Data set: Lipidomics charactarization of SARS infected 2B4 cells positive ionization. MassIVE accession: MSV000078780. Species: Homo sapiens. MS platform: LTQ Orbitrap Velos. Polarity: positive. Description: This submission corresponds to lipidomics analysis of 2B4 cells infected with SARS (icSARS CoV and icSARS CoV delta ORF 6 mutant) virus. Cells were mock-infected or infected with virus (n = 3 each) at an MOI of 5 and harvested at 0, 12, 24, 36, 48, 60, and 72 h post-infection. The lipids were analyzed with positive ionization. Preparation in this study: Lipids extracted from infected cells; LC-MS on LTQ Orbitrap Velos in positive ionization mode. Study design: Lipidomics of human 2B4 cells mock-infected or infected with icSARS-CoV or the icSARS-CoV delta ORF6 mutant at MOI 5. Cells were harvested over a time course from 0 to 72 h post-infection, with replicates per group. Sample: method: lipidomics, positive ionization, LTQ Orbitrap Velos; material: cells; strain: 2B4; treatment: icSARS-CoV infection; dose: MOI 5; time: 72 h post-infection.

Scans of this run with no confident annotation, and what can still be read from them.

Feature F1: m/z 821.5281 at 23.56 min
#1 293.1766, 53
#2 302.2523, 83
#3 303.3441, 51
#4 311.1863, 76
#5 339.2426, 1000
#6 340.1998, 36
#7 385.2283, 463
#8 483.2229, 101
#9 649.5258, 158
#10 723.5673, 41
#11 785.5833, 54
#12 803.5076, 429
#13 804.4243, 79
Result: Likely formula C46H77O10P ([M+H]+, ion C46H78O10P+). Class: Glycerophospholipids. A better scan would help confirm this.
Peak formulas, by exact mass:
  649.5258 C40H74O4P+

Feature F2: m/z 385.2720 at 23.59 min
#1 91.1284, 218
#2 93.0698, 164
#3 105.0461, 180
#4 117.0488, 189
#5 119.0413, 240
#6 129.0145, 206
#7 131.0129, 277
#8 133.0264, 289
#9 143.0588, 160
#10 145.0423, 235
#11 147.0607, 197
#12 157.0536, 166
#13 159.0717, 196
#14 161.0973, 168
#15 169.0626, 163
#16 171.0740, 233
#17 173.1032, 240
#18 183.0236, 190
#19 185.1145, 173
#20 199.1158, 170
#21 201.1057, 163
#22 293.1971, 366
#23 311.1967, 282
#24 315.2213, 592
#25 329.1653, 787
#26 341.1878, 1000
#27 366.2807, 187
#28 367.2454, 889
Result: Ion formula probably C25H37O3+. A better scan would help confirm this. Much of the strong signal is not assigned to this ion.

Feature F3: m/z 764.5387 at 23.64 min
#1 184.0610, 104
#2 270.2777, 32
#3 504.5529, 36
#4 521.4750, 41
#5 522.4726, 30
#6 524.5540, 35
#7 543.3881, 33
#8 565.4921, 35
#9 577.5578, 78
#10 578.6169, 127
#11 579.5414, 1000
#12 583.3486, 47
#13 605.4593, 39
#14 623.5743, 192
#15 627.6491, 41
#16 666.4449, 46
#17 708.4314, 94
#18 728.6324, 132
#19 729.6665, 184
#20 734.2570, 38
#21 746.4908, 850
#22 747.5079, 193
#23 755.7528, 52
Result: Ion formula probably C40H79NO10P+.

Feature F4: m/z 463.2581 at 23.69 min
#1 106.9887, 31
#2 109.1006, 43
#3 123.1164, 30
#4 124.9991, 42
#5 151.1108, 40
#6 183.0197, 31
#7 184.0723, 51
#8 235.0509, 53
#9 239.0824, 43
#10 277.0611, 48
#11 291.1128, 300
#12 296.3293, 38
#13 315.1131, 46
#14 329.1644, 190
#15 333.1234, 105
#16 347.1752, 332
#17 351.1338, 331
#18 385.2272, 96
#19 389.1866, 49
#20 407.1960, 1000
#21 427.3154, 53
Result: Precursor loses C4H8 to 407.1960. Ranked ion formulas (unconfirmed): C26H40O5P+ 0.21. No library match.

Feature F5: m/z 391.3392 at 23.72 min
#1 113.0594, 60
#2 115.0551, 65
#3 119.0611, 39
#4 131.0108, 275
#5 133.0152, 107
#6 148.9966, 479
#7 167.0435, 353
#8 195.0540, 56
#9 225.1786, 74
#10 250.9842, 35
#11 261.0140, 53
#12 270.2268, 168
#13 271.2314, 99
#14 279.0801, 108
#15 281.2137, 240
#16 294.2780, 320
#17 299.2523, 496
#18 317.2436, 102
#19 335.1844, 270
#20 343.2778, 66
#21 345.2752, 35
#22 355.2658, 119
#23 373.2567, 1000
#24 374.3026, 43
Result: Composition C22H47O5+; not identified further. A better scan would help confirm this. Much of the strong signal is not assigned to this ion.

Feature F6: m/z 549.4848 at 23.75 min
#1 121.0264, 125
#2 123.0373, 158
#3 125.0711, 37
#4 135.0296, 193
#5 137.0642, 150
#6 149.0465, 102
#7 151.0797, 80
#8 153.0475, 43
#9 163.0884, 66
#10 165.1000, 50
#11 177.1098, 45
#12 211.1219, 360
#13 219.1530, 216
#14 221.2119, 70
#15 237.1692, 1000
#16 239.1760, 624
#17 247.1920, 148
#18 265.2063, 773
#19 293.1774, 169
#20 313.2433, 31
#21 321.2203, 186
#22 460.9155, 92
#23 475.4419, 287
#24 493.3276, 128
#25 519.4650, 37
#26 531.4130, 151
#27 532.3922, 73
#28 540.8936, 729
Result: Composition C35H65O4+; not identified further. A better scan would help confirm this.

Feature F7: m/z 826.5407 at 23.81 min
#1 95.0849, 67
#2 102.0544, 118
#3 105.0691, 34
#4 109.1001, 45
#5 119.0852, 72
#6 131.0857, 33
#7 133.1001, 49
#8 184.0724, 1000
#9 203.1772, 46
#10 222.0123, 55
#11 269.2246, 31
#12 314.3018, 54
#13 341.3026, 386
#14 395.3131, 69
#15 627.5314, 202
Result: Low-mass fragments fit 119.0852 C9H11+, 102.0544 C4H8NO2+, 95.0849 C7H11+. No confident formula. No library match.

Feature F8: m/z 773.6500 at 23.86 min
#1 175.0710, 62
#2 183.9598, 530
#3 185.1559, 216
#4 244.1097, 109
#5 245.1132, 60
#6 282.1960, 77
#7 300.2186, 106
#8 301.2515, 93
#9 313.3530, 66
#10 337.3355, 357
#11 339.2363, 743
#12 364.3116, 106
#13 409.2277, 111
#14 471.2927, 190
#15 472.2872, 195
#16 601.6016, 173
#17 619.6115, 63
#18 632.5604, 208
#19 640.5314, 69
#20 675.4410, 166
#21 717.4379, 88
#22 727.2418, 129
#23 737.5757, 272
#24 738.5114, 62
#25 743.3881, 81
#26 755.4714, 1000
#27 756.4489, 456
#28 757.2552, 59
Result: Ion formula probably C44H90N2O6P+. A better scan would help confirm this. Much of the strong signal is not assigned to this ion.

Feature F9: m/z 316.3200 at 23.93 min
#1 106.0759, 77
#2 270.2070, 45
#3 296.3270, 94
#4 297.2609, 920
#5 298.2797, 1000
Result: Ion formula probably C19H42NO2+. A better scan would help confirm this.

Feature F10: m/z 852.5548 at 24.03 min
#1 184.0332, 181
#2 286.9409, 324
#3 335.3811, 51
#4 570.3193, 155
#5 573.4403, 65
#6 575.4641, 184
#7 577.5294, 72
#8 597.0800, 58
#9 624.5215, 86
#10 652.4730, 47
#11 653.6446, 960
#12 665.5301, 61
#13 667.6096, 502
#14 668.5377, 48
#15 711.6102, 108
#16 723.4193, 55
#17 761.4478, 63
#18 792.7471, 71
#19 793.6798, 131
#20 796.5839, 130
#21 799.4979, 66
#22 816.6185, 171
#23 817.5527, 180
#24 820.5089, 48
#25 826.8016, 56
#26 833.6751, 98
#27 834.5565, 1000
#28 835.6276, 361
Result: Ion formula probably C43H83NO13P+. This ion alone may not settle the call.

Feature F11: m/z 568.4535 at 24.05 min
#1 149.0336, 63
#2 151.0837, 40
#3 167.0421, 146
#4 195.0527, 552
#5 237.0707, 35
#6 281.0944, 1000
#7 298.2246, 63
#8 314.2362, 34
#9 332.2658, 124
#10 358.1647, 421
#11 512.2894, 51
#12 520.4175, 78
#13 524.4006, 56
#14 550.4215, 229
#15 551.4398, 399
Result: Ion formula probably C33H62NO6+. A better scan would help confirm this.

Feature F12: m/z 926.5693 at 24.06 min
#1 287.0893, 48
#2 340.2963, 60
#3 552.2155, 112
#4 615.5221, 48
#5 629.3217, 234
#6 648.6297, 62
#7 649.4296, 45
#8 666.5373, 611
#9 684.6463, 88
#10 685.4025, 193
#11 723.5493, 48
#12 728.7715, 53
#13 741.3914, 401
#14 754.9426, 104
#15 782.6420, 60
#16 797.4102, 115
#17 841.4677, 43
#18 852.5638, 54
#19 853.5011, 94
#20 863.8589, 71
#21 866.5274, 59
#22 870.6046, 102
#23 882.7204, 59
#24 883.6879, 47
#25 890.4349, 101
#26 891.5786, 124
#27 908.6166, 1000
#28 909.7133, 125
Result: Ion formula probably C49H85NO13P+.

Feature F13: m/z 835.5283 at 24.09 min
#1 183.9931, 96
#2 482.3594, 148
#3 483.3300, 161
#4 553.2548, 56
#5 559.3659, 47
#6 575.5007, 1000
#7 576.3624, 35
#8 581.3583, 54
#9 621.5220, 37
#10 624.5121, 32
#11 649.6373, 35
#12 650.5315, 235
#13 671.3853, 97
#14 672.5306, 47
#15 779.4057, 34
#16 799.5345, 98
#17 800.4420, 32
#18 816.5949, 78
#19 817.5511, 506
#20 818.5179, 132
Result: Likely formula C43H79O13P ([M+H]+, ion C43H80O13P+). Class: Glycerophospholipids.
Peak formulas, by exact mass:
  482.3594 C28H50O6+•
  483.3300 C27H47O7+
  575.5007 C37H67O4+

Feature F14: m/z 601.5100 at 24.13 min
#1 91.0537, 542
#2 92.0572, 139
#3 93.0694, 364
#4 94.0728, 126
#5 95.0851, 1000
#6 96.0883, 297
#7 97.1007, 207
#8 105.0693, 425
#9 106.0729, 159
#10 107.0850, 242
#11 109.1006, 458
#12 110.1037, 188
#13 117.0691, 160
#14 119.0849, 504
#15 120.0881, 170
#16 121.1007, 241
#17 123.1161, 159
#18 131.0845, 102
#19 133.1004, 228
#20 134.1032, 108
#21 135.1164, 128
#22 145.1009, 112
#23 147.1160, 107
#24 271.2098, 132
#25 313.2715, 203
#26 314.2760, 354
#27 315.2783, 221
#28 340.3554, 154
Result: Low-mass fragments fit 147.1160 C11H15+, 145.1009 C11H13+, 135.1164 C10H15+, 133.1004 C10H13+, 131.0845 C10H11+, 123.1161 C9H15+, 121.1007 C9H13+, 119.0849 C9H11+, 117.0691 C9H9+, 109.1006 C8H13+, 107.0850 C8H11+, 105.0693 C8H9+, 97.1007 C7H13+, 95.0851 C7H11+, 93.0694 C7H9+, 91.0537 C7H7+. Possible markers: 91.0537 (benzyl or tropylium). Ranked ion formulas (unconfirmed): C34H69N2O6+ 0.34. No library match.

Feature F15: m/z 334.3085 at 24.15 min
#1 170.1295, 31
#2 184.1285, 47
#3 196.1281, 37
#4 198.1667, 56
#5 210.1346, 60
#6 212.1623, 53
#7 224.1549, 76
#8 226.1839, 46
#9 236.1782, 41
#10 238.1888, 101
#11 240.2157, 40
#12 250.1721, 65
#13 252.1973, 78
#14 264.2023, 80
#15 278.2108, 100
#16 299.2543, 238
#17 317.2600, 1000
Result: Composition C22H40NO+; not identified further. A better scan would help confirm this. Much of the strong signal is not assigned to this ion.

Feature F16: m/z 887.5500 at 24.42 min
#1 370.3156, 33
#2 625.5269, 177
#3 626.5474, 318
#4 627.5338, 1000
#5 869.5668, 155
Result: Tentatively the lipid PI 38:5 (C47H81O13P, [M+H]+). What was isolated is the M+2 isotope of that ion.

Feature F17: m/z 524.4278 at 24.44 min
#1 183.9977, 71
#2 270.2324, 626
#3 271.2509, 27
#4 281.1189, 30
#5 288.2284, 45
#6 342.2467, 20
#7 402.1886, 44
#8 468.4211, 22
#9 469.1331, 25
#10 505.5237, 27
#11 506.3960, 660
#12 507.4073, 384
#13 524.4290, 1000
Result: Ion formula probably C31H58NO5+. A better scan would help confirm this.
Peak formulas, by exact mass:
  270.2324 C20H30+•
  506.3960 C31H54O5+•
  524.4290 precursor

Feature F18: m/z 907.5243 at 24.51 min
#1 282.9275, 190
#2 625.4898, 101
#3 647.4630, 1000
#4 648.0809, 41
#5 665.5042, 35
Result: Likely formula C47H81O13P ([M+Na]+, ion C47H81NaO13P+). A better scan would help confirm this.

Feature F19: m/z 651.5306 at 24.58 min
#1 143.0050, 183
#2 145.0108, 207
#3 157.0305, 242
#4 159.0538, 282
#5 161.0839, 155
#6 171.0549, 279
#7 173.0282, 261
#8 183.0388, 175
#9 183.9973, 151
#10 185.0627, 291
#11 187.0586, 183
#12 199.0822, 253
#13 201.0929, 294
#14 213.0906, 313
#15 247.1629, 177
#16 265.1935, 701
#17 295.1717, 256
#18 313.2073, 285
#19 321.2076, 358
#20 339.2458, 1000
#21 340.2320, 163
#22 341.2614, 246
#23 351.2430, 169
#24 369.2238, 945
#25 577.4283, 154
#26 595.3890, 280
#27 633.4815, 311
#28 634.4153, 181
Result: Composition C43H71O4+; not identified further. A better scan would help confirm this. Much of the strong signal is not assigned to this ion.
